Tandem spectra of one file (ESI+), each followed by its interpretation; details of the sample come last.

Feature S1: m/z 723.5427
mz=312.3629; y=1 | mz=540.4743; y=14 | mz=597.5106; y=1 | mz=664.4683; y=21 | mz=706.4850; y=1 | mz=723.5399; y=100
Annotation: Ion C39H77N2NaO6P+, likely [M+Na]+ of C39H77N2O6P; structure open. Class: Sphingolipids. Confidence 0.82. It comes off at 5.4 min.
Peak assignments: 723.5399 C39H77N2NaO6P+ (precursor) | 664.4683 C36H68NNaO6P+ (loss of C3H9N) | 540.4743 C34H63NNaO2+ (loss of C5H14NO4P)

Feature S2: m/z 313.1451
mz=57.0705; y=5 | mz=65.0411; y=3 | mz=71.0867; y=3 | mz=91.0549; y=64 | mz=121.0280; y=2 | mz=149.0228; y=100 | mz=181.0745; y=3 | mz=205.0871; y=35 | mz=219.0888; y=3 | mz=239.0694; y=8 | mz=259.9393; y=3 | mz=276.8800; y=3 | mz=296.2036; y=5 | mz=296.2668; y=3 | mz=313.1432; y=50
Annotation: [M+H]+ of C19H20O4; probably Benzyl butyl phthalate, CCCCOC(=O)c1ccccc1C(=O)OCc1ccccc1 or a near isomer. Class: Benzene and substituted derivatives. Confidence 0.72. It comes off at 4.9 min.
Possible structures for C19H20O4 [M+H]+ (probability): Benzyl butyl phthalate, CCCCOC(=O)c1ccccc1C(=O)OCc1ccccc1: 72% | not listed: 28%
Peak assignments: 313.1432 C19H21O4+ (precursor) | 239.0694 C15H11O3+ (loss of C4H10O) | 205.0871 C12H13O3+ (loss of C7H8O) | 149.0228 C8H5O3+ (loss of C11H16O) | 91.0549 C7H7+ | 57.0705 C4H9+

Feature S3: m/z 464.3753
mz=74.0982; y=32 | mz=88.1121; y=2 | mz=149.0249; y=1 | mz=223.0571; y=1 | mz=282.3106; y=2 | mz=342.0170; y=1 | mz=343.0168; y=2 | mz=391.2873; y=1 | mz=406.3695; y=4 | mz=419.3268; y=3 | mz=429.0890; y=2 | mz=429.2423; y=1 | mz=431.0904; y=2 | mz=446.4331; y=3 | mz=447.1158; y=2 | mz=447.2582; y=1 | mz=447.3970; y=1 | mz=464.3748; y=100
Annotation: Tentative composition C28H50NO4+. A better scan would help confirm this. It comes off at 5.1 min.

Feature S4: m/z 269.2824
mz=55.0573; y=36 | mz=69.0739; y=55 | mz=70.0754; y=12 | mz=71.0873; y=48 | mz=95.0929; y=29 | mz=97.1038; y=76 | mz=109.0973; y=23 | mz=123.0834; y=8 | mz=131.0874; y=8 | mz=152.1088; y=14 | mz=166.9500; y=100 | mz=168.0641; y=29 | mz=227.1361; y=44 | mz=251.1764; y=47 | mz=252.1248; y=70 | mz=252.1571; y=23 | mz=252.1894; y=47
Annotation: Tentative composition C18H37O+. A better scan would help confirm this. It comes off at 5.4 min.

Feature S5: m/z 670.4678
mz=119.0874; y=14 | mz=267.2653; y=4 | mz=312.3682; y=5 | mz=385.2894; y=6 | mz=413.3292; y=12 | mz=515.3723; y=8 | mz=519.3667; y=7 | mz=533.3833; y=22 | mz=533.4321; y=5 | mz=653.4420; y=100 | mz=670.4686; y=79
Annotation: Ion C40H64NO7+, likely [M+NH4]+ of C40H60O7; structure open. Confidence 0.79. It comes off at 5.4 min.
Possible structures for C40H60O7 [M+NH4]+ (probability): CCCCCCCCCCCCCCCCCC(=O)OCC(O)C1OC(c2ccc(C)cc2)OC2COC(c3ccc(C)cc3)OC21: 30% | CCCCCCCCCCCCCCCCCC(=O)OCC(O)C1OC(c2ccc(C)c(C)c2)OC2COC(c3ccccc3)OC21 (in silico): 3% | CCCCCCCCCCCCCCCC(=O)OCC(O)C1OC(c2ccc(CC)cc2)OC2COC(c3ccc(CC)cc3)OC21 (in silico): 3% | not listed: 64%
Peak assignments: 670.4686 C40H64NO7+ (precursor) | 653.4420 C40H61O7+ (loss of NH3) | 533.3833 C32H53O6+ (loss of C8H11NO) | 519.3667 C31H51O6+ (loss of C9H13NO) | 515.3723 C32H51O5+ (loss of C8H13NO2) | 413.3292 C27H43NO2+•

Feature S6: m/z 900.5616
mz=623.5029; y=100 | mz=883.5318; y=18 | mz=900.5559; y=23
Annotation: Ion C47H83NO13P+, likely [M+NH4]+ of C47H79O13P; structure open. Confidence 0.90. It comes off at 5.2 min.
Peak assignments: 900.5559 C47H83NO13P+ (precursor) | 883.5318 C47H80O13P+ (loss of NH3)

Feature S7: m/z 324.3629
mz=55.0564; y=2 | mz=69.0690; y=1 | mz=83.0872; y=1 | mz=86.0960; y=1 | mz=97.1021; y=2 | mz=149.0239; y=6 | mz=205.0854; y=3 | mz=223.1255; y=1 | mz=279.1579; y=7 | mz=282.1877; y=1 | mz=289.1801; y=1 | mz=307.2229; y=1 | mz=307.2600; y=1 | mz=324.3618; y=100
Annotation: Tentative composition C22H46N+. The call may need more than this one scan. It comes off at 5.0 min.

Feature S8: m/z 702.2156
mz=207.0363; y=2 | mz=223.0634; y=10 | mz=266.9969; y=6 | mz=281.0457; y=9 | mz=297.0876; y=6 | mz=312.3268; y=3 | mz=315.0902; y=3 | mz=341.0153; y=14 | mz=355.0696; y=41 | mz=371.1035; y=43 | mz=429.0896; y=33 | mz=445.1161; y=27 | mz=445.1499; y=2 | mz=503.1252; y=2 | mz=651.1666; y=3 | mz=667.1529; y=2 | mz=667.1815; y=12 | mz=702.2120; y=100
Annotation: Likely siloxane background ion. Confidence 0.95. It comes off at 4.8 min.

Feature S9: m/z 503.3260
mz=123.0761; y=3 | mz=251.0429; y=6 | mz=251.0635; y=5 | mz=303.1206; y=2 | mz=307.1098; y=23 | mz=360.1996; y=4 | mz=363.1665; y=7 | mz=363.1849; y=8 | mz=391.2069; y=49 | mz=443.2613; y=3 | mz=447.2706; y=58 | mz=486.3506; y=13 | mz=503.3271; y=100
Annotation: Tentative composition C30H48O4P+. A better scan would help confirm this. It comes off at 5.1 min.

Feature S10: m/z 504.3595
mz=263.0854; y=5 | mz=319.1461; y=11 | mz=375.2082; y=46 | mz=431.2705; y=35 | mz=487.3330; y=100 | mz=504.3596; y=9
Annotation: Tentative composition C30H51NO3P+. This ion alone may not settle the call. Confidence 0.80. It comes off at 5.0 min.
Peak assignments: 504.3596 C30H51NO3P+ (precursor) | 487.3330 C30H48O3P+ (loss of NH3) | 431.2705 C26H40O3P+ (loss of C4H11N) | 375.2082 C22H32O3P+ (loss of C8H19N) | 319.1461 C18H24O3P+ (loss of C12H27N)

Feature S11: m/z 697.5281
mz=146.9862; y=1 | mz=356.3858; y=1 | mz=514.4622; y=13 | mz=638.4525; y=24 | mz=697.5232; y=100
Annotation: A weak lead: SM 32:1;O2, C37H75N2O6P, [M+Na]+. A better scan would help confirm this. Confidence 0.63. It comes off at 5.1 min.
Peak assignments: 697.5232 C37H75N2NaO6P+ (precursor) | 638.4525 C34H66NNaO6P+ (loss of C3H9N)

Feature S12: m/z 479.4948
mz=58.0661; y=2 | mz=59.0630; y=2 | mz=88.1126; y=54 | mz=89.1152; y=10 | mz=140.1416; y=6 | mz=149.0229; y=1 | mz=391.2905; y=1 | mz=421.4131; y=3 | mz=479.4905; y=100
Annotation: Tentative composition C31H63N2O+. Confidence 0.62. It comes off at 5.3 min.
Peak assignments: 479.4905 C31H63N2O+ (precursor) | 421.4131 C27H53N2O+ (loss of C4H10) | 88.1126 C5H14N+

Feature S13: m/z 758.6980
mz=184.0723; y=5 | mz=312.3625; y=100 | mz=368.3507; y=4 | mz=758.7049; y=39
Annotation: Formula candidates: C49H92NO4+ (score 0.15, explains 75%). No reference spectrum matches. It comes off at 5.4 min.

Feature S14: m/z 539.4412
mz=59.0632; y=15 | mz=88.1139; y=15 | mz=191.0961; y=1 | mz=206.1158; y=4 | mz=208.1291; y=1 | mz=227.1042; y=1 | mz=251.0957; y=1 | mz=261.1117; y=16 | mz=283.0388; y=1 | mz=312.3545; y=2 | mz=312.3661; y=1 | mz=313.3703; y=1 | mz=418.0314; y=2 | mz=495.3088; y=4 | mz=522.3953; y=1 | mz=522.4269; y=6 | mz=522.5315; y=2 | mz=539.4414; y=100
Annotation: Tentative composition C31H59N2O5+. This ion alone may not settle the call. It comes off at 5.5 min.

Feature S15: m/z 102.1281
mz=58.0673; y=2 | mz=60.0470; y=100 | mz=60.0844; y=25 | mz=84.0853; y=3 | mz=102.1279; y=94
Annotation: Tentative composition C6H16N+. It comes off at 4.9 min.

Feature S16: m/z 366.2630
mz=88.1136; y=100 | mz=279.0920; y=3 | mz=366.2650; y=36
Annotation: Tentative composition C21H36NO4+. A better scan would help confirm this. Some main peaks are unassigned, so the spectrum may be mixed. It comes off at 4.8 min.

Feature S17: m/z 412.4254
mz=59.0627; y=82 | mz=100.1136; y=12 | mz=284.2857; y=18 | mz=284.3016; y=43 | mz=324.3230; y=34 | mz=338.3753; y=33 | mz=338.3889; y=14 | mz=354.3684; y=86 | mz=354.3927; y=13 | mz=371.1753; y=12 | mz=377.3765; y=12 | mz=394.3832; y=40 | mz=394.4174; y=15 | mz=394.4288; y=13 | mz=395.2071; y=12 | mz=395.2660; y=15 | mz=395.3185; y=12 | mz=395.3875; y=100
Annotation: No formula scored well. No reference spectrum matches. It comes off at 4.9 min.

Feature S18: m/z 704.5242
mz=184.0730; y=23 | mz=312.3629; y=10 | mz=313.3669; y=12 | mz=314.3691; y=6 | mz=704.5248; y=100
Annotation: Probably PC 30:1, C38H74NO8P, as [M+H]+. Confidence 0.87. It comes off at 5.4 min.
Peak assignments: 704.5248 C38H75NO8P+ (precursor) | 312.3629 C21H46N+ | 184.0730 C5H15NO4P+

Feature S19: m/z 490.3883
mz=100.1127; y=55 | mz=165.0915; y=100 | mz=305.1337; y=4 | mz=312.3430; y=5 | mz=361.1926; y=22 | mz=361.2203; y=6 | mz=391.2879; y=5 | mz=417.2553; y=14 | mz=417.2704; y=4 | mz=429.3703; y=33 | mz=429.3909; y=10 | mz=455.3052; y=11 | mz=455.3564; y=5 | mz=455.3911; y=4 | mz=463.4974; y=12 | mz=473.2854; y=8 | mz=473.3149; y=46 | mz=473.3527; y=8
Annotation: Tentative composition C30H52NO4+. Confidence 0.84. It comes off at 5.3 min.
Peak assignments: 165.0915 C10H13O2+ | 100.1127 C6H14N+

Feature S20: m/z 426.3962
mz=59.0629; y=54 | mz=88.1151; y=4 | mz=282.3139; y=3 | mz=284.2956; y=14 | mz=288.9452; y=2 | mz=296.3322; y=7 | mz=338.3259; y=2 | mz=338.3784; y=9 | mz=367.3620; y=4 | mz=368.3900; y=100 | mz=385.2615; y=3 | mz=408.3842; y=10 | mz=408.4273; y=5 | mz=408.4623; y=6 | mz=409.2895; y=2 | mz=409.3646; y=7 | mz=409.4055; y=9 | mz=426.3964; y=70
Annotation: Tentative composition C26H52NO3+. A better scan would help confirm this. Confidence 0.82. It comes off at 5.2 min.
Peak assignments: 426.3964 C26H52NO3+ (precursor) | 408.3842 C26H50NO2+ (loss of H2O) | 368.3900 C24H50NO+ (loss of C2H2O2) | 338.3784 C23H48N+ (loss of C3H4O3) | 296.3322 C20H42N+ (loss of C6H10O3) | 284.2956 C18H38NO+ (loss of C8H14O2)

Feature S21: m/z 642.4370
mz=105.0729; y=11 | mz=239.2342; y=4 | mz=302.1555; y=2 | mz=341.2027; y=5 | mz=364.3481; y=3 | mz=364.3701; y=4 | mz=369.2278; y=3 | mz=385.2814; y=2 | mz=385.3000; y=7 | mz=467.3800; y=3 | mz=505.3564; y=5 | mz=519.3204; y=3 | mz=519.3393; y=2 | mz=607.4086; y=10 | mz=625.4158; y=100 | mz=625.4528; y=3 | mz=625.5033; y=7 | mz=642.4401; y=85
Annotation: Tentative composition C37H61N3O4P+. A better scan would help confirm this. Confidence 0.70. It comes off at 5.0 min.
Peak assignments: 642.4401 C37H61N3O4P+ (precursor) | 625.4158 C37H58N2O4P+ (loss of NH3) | 364.3701 C23H46N3+

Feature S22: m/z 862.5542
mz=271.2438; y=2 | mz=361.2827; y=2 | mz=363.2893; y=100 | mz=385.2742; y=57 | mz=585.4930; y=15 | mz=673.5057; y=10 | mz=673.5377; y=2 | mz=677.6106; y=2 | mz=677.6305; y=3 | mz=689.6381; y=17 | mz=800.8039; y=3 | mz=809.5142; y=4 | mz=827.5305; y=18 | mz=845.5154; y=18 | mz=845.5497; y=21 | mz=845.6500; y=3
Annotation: Tentative composition C48H81NO10P+. It comes off at 4.9 min.
Peak assignments: 809.5142 C48H74O8P+ (loss of 2 H2O + NH3) | 585.4930 C41H63NO+• | 385.2742 C25H37O3+ | 363.2893 C23H39O3+

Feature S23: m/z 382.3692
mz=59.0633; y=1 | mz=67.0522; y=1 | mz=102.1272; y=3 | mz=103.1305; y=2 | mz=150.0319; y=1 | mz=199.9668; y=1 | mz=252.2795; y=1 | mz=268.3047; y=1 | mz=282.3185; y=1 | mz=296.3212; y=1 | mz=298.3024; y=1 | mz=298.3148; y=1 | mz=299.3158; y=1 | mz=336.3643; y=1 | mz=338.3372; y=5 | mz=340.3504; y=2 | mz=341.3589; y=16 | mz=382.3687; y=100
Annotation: Tentative composition C24H48NO2+. A better scan would help confirm this. It comes off at 5.4 min.

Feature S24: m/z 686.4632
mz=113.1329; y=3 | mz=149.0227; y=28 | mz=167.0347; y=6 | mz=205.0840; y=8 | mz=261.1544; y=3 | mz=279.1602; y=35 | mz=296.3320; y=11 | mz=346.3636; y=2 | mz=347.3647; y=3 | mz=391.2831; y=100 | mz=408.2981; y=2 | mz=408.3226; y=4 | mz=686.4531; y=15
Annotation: Tentative composition C40H64NO8+. This ion alone may not settle the call. Confidence 0.67. It comes off at 5.3 min.
Peak assignments: 391.2831 C24H39O4+ | 296.3320 C20H42N+ | 279.1602 C16H23O4+ | 167.0347 C8H7O4+ | 149.0227 C8H5O3+

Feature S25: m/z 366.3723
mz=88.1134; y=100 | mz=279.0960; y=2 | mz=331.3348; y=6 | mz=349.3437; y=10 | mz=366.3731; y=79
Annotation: Ion formula C24H48NO+; adduct and structure open. A better scan would help confirm this. It comes off at 5.4 min.

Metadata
Organism: Mus musculus
Sample metadata: strain: C57BL/6; time: 24 weeks of age; treatment: high-fat diet plus streptozotocin; material: dorsal root ganglia
Study: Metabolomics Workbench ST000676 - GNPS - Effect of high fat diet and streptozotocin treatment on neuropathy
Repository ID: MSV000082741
